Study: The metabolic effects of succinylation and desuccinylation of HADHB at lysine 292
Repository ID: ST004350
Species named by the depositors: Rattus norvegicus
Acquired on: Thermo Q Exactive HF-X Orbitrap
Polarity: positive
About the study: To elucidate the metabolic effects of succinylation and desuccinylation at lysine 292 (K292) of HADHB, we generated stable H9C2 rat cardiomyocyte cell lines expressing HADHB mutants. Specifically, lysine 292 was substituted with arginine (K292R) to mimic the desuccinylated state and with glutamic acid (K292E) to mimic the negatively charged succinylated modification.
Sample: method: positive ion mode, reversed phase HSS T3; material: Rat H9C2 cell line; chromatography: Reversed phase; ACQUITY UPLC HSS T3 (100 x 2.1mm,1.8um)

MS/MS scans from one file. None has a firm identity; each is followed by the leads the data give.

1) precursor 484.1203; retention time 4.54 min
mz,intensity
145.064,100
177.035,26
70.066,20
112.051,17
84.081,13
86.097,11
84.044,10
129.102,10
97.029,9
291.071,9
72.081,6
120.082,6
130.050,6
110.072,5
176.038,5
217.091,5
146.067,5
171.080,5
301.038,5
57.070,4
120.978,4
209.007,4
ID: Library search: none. No confident formula. Fragments with one fitting formula: 130.050 C5H8NO3+, 120.082 C8H10N+, 112.051 C4H6N3O+, 110.072 C5H8N3+, 97.029 C5H5O2+, 86.097 C5H12N+, 84.081 C5H10N+, 84.044 C4H6NO+, 72.081 C4H10N+, 70.066 C4H8N+. Often a marker: 70.066 (proline immonium); isomers are possible.

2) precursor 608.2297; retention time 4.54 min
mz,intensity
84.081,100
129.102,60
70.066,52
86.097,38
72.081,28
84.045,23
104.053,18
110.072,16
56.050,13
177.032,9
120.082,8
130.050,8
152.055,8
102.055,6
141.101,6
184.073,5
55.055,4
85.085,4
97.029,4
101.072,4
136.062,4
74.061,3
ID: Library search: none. No confident formula. Fragments with one fitting formula: 130.050 C5H8NO3+, 120.082 C8H10N+, 110.072 C5H8N3+, 102.055 C4H8NO2+, 86.097 C5H12N+, 84.081 C5H10N+, 84.045 C4H6NO+, 72.081 C4H10N+, 70.066 C4H8N+, 56.050 C3H6N+. Often a marker: 110.072 (histidine immonium), 84.081 (lysine or pipecolate immonium), 84.045 (glutamate or glutamine fragment); isomers are possible.

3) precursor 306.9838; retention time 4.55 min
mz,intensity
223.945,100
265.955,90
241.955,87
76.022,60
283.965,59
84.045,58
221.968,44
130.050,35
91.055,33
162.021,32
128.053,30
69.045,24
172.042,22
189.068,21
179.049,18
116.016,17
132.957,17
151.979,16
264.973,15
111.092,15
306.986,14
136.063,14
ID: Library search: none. No confident formula. Fragments with one fitting formula: 91.055 C7H7+, 84.045 C4H6NO+, 69.045 C3H5N2+. Often a marker: 91.055 (benzyl or tropylium), 84.045 (glutamate or glutamine fragment); isomers are possible.

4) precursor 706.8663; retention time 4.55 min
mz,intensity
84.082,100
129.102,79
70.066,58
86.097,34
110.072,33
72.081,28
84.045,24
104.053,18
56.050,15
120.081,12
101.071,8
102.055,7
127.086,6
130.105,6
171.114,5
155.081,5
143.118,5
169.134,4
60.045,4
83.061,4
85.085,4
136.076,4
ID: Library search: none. No confident formula. Fragments with one fitting formula: 120.081 C8H10N+, 110.072 C5H8N3+, 102.055 C4H8NO2+, 101.071 C4H9N2O+, 86.097 C5H12N+, 84.082 C5H10N+, 84.045 C4H6NO+, 72.081 C4H10N+, 70.066 C4H8N+. Often a marker: 110.072 (histidine immonium), 86.097 (leucine or isoleucine immonium), 84.082 (lysine or pipecolate immonium); isomers are possible.

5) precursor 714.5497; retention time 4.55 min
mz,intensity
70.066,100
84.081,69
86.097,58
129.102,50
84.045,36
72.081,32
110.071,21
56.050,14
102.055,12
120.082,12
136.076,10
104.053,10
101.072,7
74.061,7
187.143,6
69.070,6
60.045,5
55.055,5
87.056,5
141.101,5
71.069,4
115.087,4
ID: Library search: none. No confident formula. Fragments with one fitting formula: 120.082 C8H10N+, 102.055 C4H8NO2+, 101.072 C4H9N2O+, 86.097 C5H12N+, 84.081 C5H10N+, 84.045 C4H6NO+, 74.061 C3H8NO+, 72.081 C4H10N+, 70.066 C4H8N+, 69.070 C5H9+, 60.045 C2H6NO+, 56.050 C3H6N+, 55.055 C4H7+. Often a marker: 86.097 (leucine or isoleucine immonium), 84.081 (lysine or pipecolate immonium), 84.045 (glutamate or glutamine fragment); isomers are possible.

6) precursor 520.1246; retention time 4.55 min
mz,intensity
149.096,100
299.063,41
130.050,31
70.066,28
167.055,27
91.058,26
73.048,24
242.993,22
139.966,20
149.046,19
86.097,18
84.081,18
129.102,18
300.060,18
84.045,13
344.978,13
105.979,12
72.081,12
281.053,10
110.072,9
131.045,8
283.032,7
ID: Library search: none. No confident formula. Fragments with one fitting formula: 149.096 C10H13O+, 130.050 C5H8NO3+, 110.072 C5H8N3+, 86.097 C5H12N+, 84.081 C5H10N+, 84.045 C4H6NO+, 72.081 C4H10N+, 70.066 C4H8N+. Often a marker: 84.081 (lysine or pipecolate immonium), 70.066 (proline immonium); isomers are possible.

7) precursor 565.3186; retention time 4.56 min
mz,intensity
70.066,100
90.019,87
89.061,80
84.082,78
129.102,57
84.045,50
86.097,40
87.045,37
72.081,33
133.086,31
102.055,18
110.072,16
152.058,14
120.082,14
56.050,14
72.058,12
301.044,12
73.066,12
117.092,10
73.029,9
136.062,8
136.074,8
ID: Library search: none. No confident formula. Fragments with one fitting formula: 136.062 C5H6N5+, 120.082 C8H10N+, 117.092 C6H13O2+, 110.072 C5H8N3+, 102.055 C4H8NO2+, 89.061 C4H9O2+, 87.045 C4H7O2+, 86.097 C5H12N+, 84.045 C4H6NO+, 73.066 C4H9O+, 72.081 C4H10N+, 70.066 C4H8N+, 56.050 C3H6N+. Often a marker: 110.072 (histidine immonium), 89.061 (polyethylene glycol unit), 86.097 (leucine or isoleucine immonium); isomers are possible.

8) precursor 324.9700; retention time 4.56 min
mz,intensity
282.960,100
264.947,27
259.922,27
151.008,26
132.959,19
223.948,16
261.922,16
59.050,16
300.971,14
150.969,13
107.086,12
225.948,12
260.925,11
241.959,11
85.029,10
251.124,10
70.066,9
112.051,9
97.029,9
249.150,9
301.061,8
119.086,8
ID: Ion formula probably C13H10BrO5+.

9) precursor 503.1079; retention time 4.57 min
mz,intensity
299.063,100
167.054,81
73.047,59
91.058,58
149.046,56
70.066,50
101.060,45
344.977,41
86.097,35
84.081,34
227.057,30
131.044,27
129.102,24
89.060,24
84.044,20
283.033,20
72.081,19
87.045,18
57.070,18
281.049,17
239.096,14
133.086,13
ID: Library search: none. No confident formula. Fragments with one fitting formula: 133.086 C6H13O3+, 101.060 C5H9O2+, 89.060 C4H9O2+, 87.045 C4H7O2+, 86.097 C5H12N+, 84.081 C5H10N+, 84.044 C4H6NO+, 72.081 C4H10N+, 70.066 C4H8N+, 57.070 C4H9+. Often a marker: 89.060 (polyethylene glycol unit), 86.097 (leucine or isoleucine immonium), 84.081 (lysine or pipecolate immonium); isomers are possible.

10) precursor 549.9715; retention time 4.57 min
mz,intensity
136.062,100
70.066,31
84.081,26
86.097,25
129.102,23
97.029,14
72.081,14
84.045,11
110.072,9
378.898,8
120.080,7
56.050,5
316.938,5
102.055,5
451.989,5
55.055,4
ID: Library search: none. No confident formula. Fragments with one fitting formula: 136.062 C5H6N5+, 97.029 C5H5O2+, 86.097 C5H12N+, 84.081 C5H10N+, 84.045 C4H6NO+, 72.081 C4H10N+, 70.066 C4H8N+, 56.050 C3H6N+. Often a marker: 136.062 (protonated adenine), 84.081 (lysine or pipecolate immonium), 70.066 (proline immonium); isomers are possible.

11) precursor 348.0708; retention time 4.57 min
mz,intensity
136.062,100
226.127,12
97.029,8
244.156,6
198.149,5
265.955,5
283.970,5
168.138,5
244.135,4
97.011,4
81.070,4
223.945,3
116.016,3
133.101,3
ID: Likely adenosine 5'-monophosphate, Nc1ncnc2c1ncn2C1OC(COP(=O)(O)O)C(O)C1O (C10H14N5O7P, [M+H]+). Likely class: Purine nucleotides. A better scan would help confirm this.
Structure candidates for C10H14N5O7P [M+H]+, most likely first: adenosine 5'-monophosphate, Nc1ncnc2c1ncn2C1OC(COP(=O)(O)O)C(O)C1O: 0.73; 2'-Adenylic acid, Nc1ncnc2c1ncn2C1OC(CO)C(O)C1OP(=O)(O)O: 0.04; 3'-AMP, Nc1ncnc2c1ncn2C1OC(CO)C(OP(=O)(O)O)C1O: 0.03; 7-(5-O-phosphono-ribofuranosyl)-7H-purin-2-amine, N=c1nc2ncn(C3OC(COP(=O)(O)O)C(O)C3O)c2c[nH]1: 0.03; none of these: 0.17
Peak assignments: 97.029 C5H5O2+; 136.062 C5H6N5+ protonated adenine

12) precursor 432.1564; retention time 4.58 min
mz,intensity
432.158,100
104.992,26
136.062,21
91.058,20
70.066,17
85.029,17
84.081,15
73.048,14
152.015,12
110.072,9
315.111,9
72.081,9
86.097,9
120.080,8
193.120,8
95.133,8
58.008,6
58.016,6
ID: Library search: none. No confident formula. Fragments with one fitting formula: 136.062 C5H6N5+, 110.072 C5H8N3+, 86.097 C5H12N+, 85.029 C4H5O2+, 84.081 C5H10N+, 72.081 C4H10N+, 70.066 C4H8N+. Often a marker: 136.062 (protonated adenine), 110.072 (histidine immonium), 86.097 (leucine or isoleucine immonium); isomers are possible.

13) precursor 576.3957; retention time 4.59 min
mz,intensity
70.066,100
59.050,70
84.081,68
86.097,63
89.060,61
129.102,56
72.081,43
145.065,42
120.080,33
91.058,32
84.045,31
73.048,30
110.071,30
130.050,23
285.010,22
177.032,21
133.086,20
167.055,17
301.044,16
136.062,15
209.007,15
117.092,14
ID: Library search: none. No confident formula. Fragments with one fitting formula: 136.062 C5H6N5+, 133.086 C6H13O3+, 130.050 C5H8NO3+, 117.092 C6H13O2+, 89.060 C4H9O2+, 86.097 C5H12N+, 84.081 C5H10N+, 84.045 C4H6NO+, 72.081 C4H10N+, 70.066 C4H8N+, 59.050 C3H7O+. Often a marker: 136.062 (protonated adenine), 133.086 (polyethylene glycol unit), 89.060 (polyethylene glycol unit); isomers are possible.

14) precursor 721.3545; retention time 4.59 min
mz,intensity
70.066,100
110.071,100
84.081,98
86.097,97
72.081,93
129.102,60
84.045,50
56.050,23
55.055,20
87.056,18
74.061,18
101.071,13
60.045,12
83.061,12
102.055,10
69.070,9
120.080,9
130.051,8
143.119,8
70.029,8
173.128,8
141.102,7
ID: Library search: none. No confident formula. Fragments with one fitting formula: 143.119 C7H15N2O+, 130.051 C5H8NO3+, 102.055 C4H8NO2+, 101.071 C4H9N2O+, 87.056 C3H7N2O+, 86.097 C5H12N+, 84.081 C5H10N+, 84.045 C4H6NO+, 83.061 C4H7N2+, 74.061 C3H8NO+, 72.081 C4H10N+, 70.066 C4H8N+, 70.029 C3H4NO+, 69.070 C5H9+, 60.045 C2H6NO+, 56.050 C3H6N+, 55.055 C4H7+. Often a marker: 86.097 (leucine or isoleucine immonium), 84.081 (lysine or pipecolate immonium), 84.045 (glutamate or glutamine fragment); isomers are possible.

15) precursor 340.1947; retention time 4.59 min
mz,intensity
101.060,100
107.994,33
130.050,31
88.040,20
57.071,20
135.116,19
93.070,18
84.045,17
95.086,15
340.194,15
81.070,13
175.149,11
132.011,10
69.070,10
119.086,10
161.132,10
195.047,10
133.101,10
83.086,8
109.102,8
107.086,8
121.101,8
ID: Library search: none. No confident formula. Fragments with one fitting formula: 130.050 C5H8NO3+, 119.086 C9H11+, 109.102 C8H13+, 107.086 C8H11+, 101.060 C5H9O2+, 95.086 C7H11+, 93.070 C7H9+, 88.040 C3H6NO2+, 84.045 C4H6NO+, 83.086 C6H11+, 81.070 C6H9+, 69.070 C5H9+, 57.071 C4H9+. Often a marker: 84.045 (glutamate or glutamine fragment); isomers are possible.
